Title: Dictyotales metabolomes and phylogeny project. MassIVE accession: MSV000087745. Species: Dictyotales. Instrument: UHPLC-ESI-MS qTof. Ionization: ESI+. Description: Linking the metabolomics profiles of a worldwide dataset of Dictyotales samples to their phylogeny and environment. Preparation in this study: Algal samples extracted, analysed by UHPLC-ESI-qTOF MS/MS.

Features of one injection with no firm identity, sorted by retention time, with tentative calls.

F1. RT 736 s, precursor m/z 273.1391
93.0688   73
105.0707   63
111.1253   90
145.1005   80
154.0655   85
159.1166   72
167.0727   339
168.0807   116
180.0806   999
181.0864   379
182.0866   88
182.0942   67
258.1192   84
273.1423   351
Best ion formula, uncertain: C19H17N2+. Estimated probability 0.59.
Annotated peaks: 105.0707: C8H9+; 145.1005: C11H13+; 154.0655: C11H8N+; 167.0727: C12H9N+•; 168.0807: C12H10N+; 180.0806: C13H10N+ (C6H7N lost)

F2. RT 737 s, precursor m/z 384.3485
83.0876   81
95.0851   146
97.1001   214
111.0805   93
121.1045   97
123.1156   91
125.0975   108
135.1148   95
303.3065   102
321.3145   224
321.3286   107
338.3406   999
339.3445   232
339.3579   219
Best ion formula, uncertain: C23H46NO3+.

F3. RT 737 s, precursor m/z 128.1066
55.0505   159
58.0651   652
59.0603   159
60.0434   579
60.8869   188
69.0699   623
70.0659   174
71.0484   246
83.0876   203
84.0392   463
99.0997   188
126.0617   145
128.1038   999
Composition C7H14NO+; not identified further. A better scan would help confirm this.

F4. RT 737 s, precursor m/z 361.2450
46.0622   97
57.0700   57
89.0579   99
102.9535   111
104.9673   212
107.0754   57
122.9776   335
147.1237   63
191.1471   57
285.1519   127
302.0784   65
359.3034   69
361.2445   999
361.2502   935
Fragments with one fitting formula: 147.1237 C5H15N4O+, 57.0700 C4H9+. No confident formula. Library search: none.

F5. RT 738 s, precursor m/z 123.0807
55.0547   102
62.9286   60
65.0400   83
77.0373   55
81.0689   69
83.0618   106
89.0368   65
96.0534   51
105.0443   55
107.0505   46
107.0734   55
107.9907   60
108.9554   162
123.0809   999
Ion C8H11O+, likely [M+H]+ of C8H10O; structure open.

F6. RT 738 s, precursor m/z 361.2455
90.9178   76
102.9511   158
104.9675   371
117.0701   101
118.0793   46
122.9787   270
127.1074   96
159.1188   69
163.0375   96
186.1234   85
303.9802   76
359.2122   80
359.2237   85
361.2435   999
Fragments with one fitting formula: 117.0701 C9H9+. No confident formula. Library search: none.

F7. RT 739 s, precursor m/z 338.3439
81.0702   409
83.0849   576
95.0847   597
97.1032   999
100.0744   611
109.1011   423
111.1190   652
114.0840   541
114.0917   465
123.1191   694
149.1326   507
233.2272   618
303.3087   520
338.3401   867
Fragments with one fitting formula: 114.0917 C6H12NO+, 109.1011 C8H13+, 81.0702 C6H9+. No confident formula. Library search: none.

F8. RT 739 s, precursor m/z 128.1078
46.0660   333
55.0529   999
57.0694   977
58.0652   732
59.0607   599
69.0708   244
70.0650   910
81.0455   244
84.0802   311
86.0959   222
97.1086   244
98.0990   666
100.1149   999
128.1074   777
Fragments with one fitting formula: 86.0959 C5H12N+, 70.0650 C4H8N+, 59.0607 C2H7N2+, 58.0652 C3H8N+, 57.0694 C4H9+. No confident formula. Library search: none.

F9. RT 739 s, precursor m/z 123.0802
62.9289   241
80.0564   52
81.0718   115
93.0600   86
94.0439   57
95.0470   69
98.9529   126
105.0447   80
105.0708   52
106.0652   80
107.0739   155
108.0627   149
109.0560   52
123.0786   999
Neutral losses: H2O to 105.0708. No confident formula. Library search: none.

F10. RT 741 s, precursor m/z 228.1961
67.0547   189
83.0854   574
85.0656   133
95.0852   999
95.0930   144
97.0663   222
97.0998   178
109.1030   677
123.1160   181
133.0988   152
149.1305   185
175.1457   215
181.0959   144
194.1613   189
Composition C13H26NO2+; not identified further.

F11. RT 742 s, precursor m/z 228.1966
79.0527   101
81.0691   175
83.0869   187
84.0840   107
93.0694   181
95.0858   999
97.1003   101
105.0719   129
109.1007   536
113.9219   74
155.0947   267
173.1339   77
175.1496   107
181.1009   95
Best ion formula, uncertain: C13H26NO2+. Estimated probability 0.88.
Annotated peaks: 81.0691: C6H9+; 93.0694: C7H9+; 95.0858: C7H11+; 109.1007: C8H13+

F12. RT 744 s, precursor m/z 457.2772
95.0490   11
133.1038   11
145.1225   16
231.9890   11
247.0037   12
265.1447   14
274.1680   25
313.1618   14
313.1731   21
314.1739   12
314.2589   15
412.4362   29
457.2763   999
Best ion formula, uncertain: C22H42NaO8+.

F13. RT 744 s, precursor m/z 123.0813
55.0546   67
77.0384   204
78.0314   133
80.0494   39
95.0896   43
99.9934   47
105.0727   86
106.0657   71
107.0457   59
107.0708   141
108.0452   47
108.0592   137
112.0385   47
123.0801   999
Neutral losses: C2H6O to 77.0384. Fragments with one fitting formula: 77.0384 C6H5+, 55.0546 C4H7+. No confident formula. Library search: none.

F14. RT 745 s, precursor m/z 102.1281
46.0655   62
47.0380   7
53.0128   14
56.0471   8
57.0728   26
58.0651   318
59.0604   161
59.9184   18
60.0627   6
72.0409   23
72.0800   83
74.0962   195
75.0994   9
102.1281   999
Neutral losses: C2H4 to 74.0962, C4H8 to 46.0655. Fragments with one fitting formula: 74.0962 C4H12N+, 58.0651 C3H8N+, 46.0655 C2H8N+. No confident formula. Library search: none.

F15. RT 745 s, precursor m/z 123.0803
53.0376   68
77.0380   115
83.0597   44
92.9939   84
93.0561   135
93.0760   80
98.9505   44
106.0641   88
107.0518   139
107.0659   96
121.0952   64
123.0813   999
Ion C8H11O+, likely [M+H]+ of C8H10O; structure open.

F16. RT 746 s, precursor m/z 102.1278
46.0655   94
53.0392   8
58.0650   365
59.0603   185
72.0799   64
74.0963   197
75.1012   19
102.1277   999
Likely Triethylamine, CCN(CC)CC (C6H15N, [M+H]+). Class: Organonitrogen compounds. Estimated probability 0.82.
Possible structures for C6H15N [M+H]+ (probability): Triethylamine, CCN(CC)CC (82%); something else (18%)
Annotated peaks: 46.0655: C2H8N+ (C4H8 lost); 58.0650: C3H8N+ (C3H8 lost); 72.0799: C4H10N+ (C2H6 lost); 74.0963: C4H12N+ (C2H4 lost); 102.1277: C6H16N+ (precursor)

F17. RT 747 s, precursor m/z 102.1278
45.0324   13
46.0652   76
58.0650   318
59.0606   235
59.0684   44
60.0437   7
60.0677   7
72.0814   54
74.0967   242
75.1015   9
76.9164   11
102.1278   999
Likely Triethylamine, CCN(CC)CC (C6H15N, [M+H]+). Class: Organonitrogen compounds. Estimated probability 0.82.
Possible structures for C6H15N [M+H]+ (probability): Triethylamine, CCN(CC)CC (82%); something else (18%)
Annotated peaks: 46.0652: C2H8N+ (C4H8 lost); 58.0650: C3H8N+ (C3H8 lost); 72.0814: C4H10N+ (C2H6 lost); 74.0967: C4H12N+ (C2H4 lost); 102.1278: C6H16N+ (precursor)

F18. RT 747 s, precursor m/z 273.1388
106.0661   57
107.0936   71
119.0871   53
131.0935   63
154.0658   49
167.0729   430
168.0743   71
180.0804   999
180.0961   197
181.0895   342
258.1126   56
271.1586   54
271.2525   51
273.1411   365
Composition C19H17N2+; not identified further. A better scan would help confirm this. Estimated probability 0.97.
Possible structures for C19H16N2 [M+H]+ (probability): 9-(2-pyridin-2-ylethyl)carbazole, c1ccc(CCn2c3ccccc3c3ccccc32)nc1 (7%); 9-(2-pyridin-4-ylethyl)carbazole, c1ccc2c(c1)c1ccccc1n2CCc1ccncc1 (5%); something else (88%)
Annotated peaks: 106.0661: C7H8N+; 154.0658: C11H8N+; 167.0729: C12H9N+•; 180.0804: C13H10N+ (C6H7N lost); 181.0895: C13H11N+•; 273.1411: C19H17N2+ (precursor)

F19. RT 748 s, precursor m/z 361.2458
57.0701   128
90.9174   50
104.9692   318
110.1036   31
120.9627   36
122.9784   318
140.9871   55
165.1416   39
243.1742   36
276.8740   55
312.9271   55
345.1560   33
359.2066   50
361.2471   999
Fragments with one fitting formula: 57.0701 C4H9+. No confident formula. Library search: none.

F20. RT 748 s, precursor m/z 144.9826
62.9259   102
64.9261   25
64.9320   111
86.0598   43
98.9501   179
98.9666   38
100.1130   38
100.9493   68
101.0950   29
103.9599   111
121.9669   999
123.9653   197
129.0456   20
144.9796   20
Likely inorganic or metal-containing ion. Estimated probability 0.80.

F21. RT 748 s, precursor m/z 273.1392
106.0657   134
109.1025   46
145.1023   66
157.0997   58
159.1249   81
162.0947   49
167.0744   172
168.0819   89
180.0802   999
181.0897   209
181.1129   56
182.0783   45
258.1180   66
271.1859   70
Ion C19H17N2+, likely [M+H]+ of C19H16N2; structure open. A better scan would help confirm this. Estimated probability 0.74.
Annotated peaks: 106.0657: C7H8N+; 145.1023: C11H13+; 168.0819: C12H10N+; 180.0802: C13H10N+ (C6H7N lost); 181.0897: C13H11N+•

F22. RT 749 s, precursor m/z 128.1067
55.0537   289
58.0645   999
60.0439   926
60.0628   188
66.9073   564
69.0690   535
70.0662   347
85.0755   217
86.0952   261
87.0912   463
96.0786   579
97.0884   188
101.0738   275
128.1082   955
Best ion formula, uncertain: C7H14NO+.

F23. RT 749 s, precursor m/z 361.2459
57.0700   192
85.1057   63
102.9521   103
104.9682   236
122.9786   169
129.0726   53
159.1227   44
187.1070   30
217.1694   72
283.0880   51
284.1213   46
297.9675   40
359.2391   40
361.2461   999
Fragments with one fitting formula: 57.0700 C4H9+. No confident formula. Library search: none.

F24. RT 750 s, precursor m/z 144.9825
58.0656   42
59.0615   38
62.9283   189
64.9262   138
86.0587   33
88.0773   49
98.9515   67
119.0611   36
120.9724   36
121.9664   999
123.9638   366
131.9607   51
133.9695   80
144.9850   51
Likely inorganic or metal-containing ion. Estimated probability 0.80.

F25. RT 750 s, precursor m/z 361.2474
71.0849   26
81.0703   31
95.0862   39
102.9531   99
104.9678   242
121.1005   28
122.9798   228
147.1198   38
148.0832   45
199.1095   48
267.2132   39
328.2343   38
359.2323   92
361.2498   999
Fragments with one fitting formula: 95.0862 C7H11+, 81.0703 C6H9+. No confident formula. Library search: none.

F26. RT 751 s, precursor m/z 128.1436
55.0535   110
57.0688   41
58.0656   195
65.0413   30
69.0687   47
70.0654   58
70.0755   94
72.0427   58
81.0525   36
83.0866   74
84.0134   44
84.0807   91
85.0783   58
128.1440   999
Ion C8H18N+, likely [M+H]+ of C8H17N; structure open. Estimated probability 0.80.
Possible structures for C8H17N [M+H]+ (probability): 3-ethyl-1,2,3-trimethylazetidine, CCC1(C)CN(C)C1C (8%); N,N-dimethyl-2-propan-2-ylcyclopropan-1-amine, CC(C)C1CC1N(C)C (5%); N,N,3-trimethyl-2-methylidenebutan-1-amine, C=C(CN(C)C)C(C)C (4%); something else (83%)
Annotated peaks: 55.0535: C4H7+ (C4H11N lost); 58.0656: C3H8N+ (C5H10 lost); 70.0654: C4H8N+ (C4H10 lost); 83.0866: C6H11+ (C2H7N lost); 84.0807: C5H10N+ (C3H8 lost); 128.1440: C8H18N+ (precursor)

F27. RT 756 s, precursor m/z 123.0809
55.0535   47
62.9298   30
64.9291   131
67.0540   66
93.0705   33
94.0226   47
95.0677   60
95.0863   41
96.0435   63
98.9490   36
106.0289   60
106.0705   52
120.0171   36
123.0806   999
Composition C8H11O+; not identified further. A better scan would help confirm this.

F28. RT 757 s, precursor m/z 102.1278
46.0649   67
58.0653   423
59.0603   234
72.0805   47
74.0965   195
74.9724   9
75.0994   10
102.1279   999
Likely Triethylamine, CCN(CC)CC (C6H15N, [M+H]+). Class: Organonitrogen compounds. Estimated probability 0.82.
Possible structures for C6H15N [M+H]+ (probability): Triethylamine, CCN(CC)CC (82%); something else (18%)
Annotated peaks: 46.0649: C2H8N+ (C4H8 lost); 58.0653: C3H8N+ (C3H8 lost); 72.0805: C4H10N+ (C2H6 lost); 74.0965: C4H12N+ (C2H4 lost); 102.1279: C6H16N+ (precursor)

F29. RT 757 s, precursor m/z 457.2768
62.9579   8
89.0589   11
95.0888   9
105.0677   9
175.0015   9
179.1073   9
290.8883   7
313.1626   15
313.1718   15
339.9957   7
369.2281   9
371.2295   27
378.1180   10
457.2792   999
Best ion formula, uncertain: C22H42NaO8+.
